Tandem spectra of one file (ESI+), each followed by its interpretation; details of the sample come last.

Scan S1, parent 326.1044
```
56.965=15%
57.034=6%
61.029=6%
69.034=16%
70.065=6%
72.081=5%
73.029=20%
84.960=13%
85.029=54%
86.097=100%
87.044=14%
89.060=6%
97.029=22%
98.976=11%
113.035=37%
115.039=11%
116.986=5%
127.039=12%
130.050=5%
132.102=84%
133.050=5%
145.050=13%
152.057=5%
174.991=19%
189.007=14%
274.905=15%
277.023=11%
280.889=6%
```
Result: Small ions: 133.050 C5H9O4+, 132.102 C6H14NO2+, 130.050 C5H8NO3+, 127.039 C6H7O3+, 115.039 C5H7O3+, 113.035 C4H5N2O2+, 97.029 C5H5O2+, 89.060 C4H9O2+, 87.044 C4H7O2+, 86.097 C5H12N+, 85.029 C4H5O2+, 73.029 C3H5O2+, 72.081 C4H10N+, 70.065 C4H8N+, 69.034 C4H5O+, 61.029 C2H5O2+, 57.034 C3H5O+. Possible markers: 86.097 (leucine or isoleucine immonium). No formula scored well. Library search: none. Retention 21 s.

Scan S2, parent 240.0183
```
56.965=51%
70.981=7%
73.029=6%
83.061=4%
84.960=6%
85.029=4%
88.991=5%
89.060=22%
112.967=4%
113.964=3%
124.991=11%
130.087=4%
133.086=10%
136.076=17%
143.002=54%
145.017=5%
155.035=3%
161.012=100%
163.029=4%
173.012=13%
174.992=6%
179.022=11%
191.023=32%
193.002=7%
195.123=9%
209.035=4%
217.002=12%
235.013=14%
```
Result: Small ions: 89.060 C4H9O2+, 73.029 C3H5O2+. Possible markers: 89.060 (polyethylene glycol unit). No formula scored well. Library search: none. Retention 24 s.

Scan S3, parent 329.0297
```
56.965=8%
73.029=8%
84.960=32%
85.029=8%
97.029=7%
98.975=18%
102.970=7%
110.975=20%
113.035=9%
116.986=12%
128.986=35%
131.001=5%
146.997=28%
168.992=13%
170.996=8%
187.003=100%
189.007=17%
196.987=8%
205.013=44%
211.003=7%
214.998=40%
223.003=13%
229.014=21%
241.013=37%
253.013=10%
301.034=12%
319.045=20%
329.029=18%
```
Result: Likely calcium adduct ion: CaC10H13N2O8+. Retention 21 s.

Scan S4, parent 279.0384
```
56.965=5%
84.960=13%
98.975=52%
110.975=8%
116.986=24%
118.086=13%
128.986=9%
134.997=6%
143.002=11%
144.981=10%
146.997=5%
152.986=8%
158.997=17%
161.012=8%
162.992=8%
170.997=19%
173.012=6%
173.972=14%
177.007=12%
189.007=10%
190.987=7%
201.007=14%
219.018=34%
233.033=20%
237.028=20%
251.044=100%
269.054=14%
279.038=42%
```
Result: Likely calcium adduct ion: CaC8H15O8+. Retention 17 s.

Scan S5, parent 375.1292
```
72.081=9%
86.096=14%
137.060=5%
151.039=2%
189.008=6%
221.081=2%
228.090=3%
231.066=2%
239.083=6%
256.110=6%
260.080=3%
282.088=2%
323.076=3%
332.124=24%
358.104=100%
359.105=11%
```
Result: Neutral losses: NH3 to 358.104, HNCO to 332.124. Ranked ion formulas (unconfirmed): C17H19N4O6+ 0.71; C13H25N2NaO7P+ 0.22. If right, neutral C17H18N4O6, [M+H]+. Under C17H19N4O6+: fragment formulas: 358.104 C17H16N3O6+, 332.124 C16H18N3O5+, 137.060 C8H9O2+, 86.096 C5H12N+, 72.081 C4H10N+. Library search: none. Retention 41 s.

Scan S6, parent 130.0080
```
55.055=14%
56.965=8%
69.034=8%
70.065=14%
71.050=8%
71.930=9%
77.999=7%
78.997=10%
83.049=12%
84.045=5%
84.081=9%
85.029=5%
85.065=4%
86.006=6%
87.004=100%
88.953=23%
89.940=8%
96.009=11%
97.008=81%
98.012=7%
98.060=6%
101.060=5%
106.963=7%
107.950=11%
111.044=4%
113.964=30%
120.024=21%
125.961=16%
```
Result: Small ions: 69.034 C4H5O+. No formula scored well. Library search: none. Retention 44 s.

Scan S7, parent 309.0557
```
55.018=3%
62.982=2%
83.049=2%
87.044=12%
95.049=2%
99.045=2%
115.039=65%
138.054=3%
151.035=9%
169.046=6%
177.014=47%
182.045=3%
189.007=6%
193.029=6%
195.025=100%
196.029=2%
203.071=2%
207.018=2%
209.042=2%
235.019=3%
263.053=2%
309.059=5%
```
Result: Neutral losses: C5H8O4 to 177.014. Small ions: 115.039 C5H7O3+, 87.044 C4H7O2+. No formula scored well. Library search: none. Retention 36 s.

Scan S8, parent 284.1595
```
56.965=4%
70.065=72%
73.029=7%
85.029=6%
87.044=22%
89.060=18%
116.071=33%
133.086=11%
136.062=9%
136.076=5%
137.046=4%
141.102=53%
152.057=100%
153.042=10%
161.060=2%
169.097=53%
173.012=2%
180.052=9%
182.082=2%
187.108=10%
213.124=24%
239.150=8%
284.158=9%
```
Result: Small ions: 169.097 C8H13N2O2+, 141.102 C7H13N2O+, 136.076 C8H10NO+, 136.062 C5H6N5+, 116.071 C5H10NO2+, 89.060 C4H9O2+, 87.044 C4H7O2+, 85.029 C4H5O2+, 73.029 C3H5O2+, 70.065 C4H8N+. Possible markers: 89.060 (polyethylene glycol unit), 70.065 (proline immonium). No formula scored well. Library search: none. Retention 25 s.

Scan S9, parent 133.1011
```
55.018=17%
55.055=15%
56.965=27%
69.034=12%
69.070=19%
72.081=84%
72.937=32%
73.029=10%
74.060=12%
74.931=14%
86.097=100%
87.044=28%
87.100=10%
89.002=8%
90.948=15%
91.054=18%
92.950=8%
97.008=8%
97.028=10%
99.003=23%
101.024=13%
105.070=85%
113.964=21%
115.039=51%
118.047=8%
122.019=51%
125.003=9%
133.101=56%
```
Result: Neutral losses: C2H4 to 105.070, C3H6 to 91.054, C6H6 to 55.055. Small ions: 105.070 C8H9+, 91.054 C7H7+, 69.070 C5H9+, 55.055 C4H7+. Possible markers: 91.054 (benzyl or tropylium). No formula scored well. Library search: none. Retention 50 s.

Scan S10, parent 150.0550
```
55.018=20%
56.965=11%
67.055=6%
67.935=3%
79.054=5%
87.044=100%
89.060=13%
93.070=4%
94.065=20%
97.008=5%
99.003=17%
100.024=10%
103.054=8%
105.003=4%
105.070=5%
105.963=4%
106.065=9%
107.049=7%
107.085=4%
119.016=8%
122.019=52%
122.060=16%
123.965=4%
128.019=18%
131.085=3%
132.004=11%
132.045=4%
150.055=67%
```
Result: Composition C8H8NO2+; not identified further. Retention 27 s.

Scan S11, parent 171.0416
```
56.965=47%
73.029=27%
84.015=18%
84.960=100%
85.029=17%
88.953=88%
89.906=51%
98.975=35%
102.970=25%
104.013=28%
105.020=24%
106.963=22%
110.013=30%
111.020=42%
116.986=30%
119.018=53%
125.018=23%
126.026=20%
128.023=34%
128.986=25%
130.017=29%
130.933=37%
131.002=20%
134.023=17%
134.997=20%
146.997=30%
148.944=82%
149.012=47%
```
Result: Tentative composition C9H8NaO2+. Another ion of the same compound would help confirm this. Some main peaks are unassigned, so the spectrum may be mixed. Retention 19 s.

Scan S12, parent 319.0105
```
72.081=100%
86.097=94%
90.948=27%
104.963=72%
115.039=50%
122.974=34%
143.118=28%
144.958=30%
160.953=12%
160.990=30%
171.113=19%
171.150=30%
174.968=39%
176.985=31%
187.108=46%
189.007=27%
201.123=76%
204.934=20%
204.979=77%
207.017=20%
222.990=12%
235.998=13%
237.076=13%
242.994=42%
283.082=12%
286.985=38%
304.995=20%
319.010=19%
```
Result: Neutral losses: CH4O to 286.985. Small ions: 115.039 C5H7O3+, 86.097 C5H12N+, 72.081 C4H10N+. Possible markers: 86.097 (leucine or isoleucine immonium). No formula scored well. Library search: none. Retention 40 s.

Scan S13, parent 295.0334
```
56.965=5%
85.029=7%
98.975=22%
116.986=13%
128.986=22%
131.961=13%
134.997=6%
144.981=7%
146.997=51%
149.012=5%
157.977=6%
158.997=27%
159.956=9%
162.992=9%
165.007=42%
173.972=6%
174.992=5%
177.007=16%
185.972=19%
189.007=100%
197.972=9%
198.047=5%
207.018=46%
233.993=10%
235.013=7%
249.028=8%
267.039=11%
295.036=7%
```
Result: Neutral losses: CO to 267.039. Small ions: 85.029 C4H5O2+. Ranked ion formulas (unconfirmed): C6H17O9P2+ 0.34. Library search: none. Retention 20 s.

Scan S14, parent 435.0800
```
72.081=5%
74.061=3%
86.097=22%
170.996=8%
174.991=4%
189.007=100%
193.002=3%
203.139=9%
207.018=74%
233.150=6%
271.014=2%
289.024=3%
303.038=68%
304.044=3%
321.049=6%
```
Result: Reads as metal adduct ion. Retention 37 s.

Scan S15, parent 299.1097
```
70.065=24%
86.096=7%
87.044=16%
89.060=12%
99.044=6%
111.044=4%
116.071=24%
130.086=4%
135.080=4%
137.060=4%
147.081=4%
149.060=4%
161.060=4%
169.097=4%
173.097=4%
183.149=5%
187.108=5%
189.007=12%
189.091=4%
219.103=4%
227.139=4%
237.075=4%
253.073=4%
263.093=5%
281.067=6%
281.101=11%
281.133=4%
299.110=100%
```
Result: Small ions: 111.044 C6H7O2+, 99.044 C5H7O2+, 89.060 C4H9O2+, 87.044 C4H7O2+, 86.096 C5H12N+, 70.065 C4H8N+. Possible markers: 89.060 (polyethylene glycol unit), 86.096 (leucine or isoleucine immonium), 70.065 (proline immonium). No formula scored well. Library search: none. Retention 41 s.

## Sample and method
Source given for the study: environmental samples
MS platform: Q Exactive
Preparation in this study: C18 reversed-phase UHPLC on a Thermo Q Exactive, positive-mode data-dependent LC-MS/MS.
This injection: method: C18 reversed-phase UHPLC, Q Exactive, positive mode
Data set: EMP 500 Metabolomics
Keywords: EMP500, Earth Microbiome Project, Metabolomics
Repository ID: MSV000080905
